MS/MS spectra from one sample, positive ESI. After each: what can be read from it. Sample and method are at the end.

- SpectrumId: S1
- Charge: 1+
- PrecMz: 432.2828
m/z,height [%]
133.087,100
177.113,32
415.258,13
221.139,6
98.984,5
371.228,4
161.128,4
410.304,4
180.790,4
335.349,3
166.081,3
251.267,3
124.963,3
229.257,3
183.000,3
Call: [M+NH4]+ of C18H38O10, probably Nonaethylene glycol, OCCOCCOCCOCCOCCOCCOCCOCCOCCO. Observed at 2.3 min.
Ranked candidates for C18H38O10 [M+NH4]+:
Nonaethylene glycol, OCCOCCOCCOCCOCCOCCOCCOCCOCCO, p=90%
not listed, p=10%
Fragment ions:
221.139: C10H21O5+
177.113: C8H17O4+
133.087: C6H13O3+

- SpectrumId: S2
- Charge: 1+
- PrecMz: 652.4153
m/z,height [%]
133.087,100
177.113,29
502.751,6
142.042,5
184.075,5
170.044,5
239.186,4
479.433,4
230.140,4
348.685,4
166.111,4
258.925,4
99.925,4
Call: [M+NH4]+ of C28H58O15, probably HO-PEG14-OH, OCCOCCOCCOCCOCCOCCOCCOCCOCCOCCOCCOCCOCCOCCO. Likely class: Organooxygen compounds. Observed at 2.3 min.
Ranked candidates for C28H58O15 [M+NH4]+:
HO-PEG14-OH, OCCOCCOCCOCCOCCOCCOCCOCCOCCOCCOCCOCCOCCOCCO, p=77%
not listed, p=23%
Fragment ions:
230.140: C11H20NO4+
177.113: C8H17O4+
133.087: C6H13O3+

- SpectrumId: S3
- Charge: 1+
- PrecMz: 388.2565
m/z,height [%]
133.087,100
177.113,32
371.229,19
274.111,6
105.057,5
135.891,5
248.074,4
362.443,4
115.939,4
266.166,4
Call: [M+NH4]+ of C16H34O9, probably Octaethylene glycol, OCCOCCOCCOCCOCCOCCOCCOCCO. Likely class: Organooxygen compounds. Observed at 2.3 min.
Ranked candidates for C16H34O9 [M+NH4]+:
Octaethylene glycol, OCCOCCOCCOCCOCCOCCOCCOCCO, p=89%
not listed, p=11%
Fragment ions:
371.229: C16H35O9+ (NH3 lost)
177.113: C8H17O4+
133.087: C6H13O3+

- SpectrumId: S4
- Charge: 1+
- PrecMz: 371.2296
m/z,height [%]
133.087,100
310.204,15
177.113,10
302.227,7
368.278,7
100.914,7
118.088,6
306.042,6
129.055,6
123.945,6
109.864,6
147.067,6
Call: Composition C16H35O9+; not identified further. This scan alone may not settle the call. Observed at 2.4 min.
Fragment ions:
177.113: C8H17O4+ (C8H18O5 lost)
133.087: C6H13O3+
129.055: C6H9O3+

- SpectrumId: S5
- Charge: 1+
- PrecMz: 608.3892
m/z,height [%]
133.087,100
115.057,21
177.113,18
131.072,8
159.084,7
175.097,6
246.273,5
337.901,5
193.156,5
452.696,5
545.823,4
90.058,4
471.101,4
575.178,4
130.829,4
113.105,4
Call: [M+NH4]+ of C26H54O14, probably HO-PEG13-OH, OCCOCCOCCOCCOCCOCCOCCOCCOCCOCCOCCOCCOCCO. This scan alone may not settle the call. Observed at 2.5 min.
Ranked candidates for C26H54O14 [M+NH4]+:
HO-PEG13-OH, OCCOCCOCCOCCOCCOCCOCCOCCOCCOCCOCCOCCOCCO, p=73%
not listed, p=27%
Fragment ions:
177.113: C8H17O4+
175.097: C8H15O4+
133.087: C6H13O3+
131.072: C6H11O3+

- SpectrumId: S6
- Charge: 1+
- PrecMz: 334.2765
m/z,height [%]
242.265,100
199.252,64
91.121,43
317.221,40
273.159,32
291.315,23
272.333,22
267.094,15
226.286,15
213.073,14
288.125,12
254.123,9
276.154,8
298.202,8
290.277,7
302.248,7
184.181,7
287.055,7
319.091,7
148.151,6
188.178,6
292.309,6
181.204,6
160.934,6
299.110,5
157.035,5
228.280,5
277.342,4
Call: Ion formula probably C21H36NO2+. This scan alone may not settle the call. Much of the strong signal is not assigned to this ion. Observed at 2.6 min.

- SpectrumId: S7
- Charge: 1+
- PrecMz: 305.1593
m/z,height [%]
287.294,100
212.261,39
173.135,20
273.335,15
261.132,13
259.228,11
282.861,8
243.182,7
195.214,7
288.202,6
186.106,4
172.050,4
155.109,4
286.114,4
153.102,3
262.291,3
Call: Ion formula probably C12H26NaO7+. Another ion of the same compound would help confirm this. Much of the strong signal is not assigned to this ion. Observed at 2.7 min.

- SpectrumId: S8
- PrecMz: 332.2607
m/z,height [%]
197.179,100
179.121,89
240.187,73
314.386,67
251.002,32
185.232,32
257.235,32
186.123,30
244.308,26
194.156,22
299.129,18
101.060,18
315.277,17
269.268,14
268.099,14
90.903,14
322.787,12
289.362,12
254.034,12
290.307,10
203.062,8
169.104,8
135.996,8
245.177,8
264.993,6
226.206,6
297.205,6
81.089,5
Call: Ion formula probably C21H34NO2+. Much of the strong signal is not assigned to this ion. Observed at 2.8 min.

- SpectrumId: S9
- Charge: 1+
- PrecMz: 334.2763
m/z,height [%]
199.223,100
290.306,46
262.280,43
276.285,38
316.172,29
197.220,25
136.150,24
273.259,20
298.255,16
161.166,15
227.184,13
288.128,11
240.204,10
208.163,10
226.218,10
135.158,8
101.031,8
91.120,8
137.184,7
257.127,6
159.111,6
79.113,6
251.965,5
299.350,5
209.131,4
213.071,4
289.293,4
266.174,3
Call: Ion formula probably C21H36NO2+. This scan alone may not settle the call. Much of the strong signal is not assigned to this ion. Observed at 2.8 min.

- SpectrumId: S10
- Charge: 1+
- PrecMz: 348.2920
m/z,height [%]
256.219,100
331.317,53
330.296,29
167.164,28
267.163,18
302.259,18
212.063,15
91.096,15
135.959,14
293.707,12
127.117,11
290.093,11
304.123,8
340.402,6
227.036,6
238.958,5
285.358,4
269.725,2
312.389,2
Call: Composition C22H38NO2+; not identified further. This scan alone may not settle the call. Much of the strong signal is not assigned to this ion. Observed at 2.8 min.

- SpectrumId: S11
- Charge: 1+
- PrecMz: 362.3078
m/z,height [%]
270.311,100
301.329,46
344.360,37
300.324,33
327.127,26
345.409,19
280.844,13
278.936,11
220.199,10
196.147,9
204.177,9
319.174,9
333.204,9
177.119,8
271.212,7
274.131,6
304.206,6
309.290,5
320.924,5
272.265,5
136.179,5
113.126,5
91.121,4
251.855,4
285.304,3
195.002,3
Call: Ion formula probably C23H40NO2+. This scan alone may not settle the call. Much of the strong signal is not assigned to this ion. Observed at 2.9 min.

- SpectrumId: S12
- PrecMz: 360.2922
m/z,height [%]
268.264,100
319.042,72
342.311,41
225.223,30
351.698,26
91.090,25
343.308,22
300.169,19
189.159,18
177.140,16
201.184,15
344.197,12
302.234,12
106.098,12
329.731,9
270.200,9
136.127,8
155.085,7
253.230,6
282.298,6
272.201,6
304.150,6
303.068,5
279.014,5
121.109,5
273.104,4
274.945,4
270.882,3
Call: Ion formula probably C23H38NO2+. This scan alone may not settle the call. Much of the strong signal is not assigned to this ion. Observed at 2.9 min.

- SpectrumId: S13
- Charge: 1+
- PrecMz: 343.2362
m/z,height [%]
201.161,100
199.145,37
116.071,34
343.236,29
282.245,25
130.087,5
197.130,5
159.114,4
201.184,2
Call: By mass alone: 130.087 C6H12NO2+, 116.071 C5H10NO2+. Tentative formulas, best first: C16H31N4O4+, score 0.11. Observed at 2.9 min.

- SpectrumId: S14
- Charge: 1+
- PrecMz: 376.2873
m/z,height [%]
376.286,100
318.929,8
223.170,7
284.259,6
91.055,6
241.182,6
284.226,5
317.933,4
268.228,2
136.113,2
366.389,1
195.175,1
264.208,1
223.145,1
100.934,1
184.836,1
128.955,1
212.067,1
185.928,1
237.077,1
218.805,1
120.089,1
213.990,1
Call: Ion formula probably C23H38NO3+. This scan alone may not settle the call. Observed at 3.0 min.

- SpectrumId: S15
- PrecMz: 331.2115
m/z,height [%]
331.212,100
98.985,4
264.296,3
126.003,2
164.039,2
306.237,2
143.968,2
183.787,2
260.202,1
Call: Ion formula probably C15H32NaO6+. Another ion of the same compound would help confirm this. Observed at 3.0 min.

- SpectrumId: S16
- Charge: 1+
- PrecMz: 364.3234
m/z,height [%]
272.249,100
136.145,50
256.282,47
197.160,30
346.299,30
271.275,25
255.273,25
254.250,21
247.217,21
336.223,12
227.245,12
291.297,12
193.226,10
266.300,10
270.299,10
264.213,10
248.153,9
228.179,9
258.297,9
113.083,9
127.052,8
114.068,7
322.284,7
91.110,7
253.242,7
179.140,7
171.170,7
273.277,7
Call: Ion formula probably C23H42NO2+. Much of the strong signal is not assigned to this ion. Observed at 3.1 min.

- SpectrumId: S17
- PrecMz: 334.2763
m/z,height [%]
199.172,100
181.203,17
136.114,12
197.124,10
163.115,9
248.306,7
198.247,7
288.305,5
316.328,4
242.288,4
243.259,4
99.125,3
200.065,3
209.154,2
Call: Ion formula probably C21H36NO2+. This scan alone may not settle the call. Much of the strong signal is not assigned to this ion. Observed at 3.2 min.

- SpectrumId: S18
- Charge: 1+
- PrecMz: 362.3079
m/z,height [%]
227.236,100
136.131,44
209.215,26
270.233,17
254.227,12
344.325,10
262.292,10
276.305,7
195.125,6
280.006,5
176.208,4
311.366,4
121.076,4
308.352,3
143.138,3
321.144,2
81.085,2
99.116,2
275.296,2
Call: Ion formula probably C23H40NO2+. This scan alone may not settle the call. Observed at 3.2 min.

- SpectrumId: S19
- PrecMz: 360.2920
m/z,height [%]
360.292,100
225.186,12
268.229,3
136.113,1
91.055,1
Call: Likely formula C23H38NO2 ([M]+, ion C23H38NO2+). Observed at 3.3 min.
Fragment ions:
360.292: precursor
268.229: C16H30NO2+ (C7H8 lost)
225.186: C14H25O2+ (C9H13N lost)
136.113: C9H14N+
91.055: C7H7+

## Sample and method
Organism or sample type: Homo sapiens
Instrument: LTQ Orbitrap Velos
Preparation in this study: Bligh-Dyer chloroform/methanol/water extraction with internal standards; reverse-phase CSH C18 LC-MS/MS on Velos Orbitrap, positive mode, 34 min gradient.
Strain: HEK293T
Treatment: viral protein S plasmid
Material: cells
Time: 48 h
Project: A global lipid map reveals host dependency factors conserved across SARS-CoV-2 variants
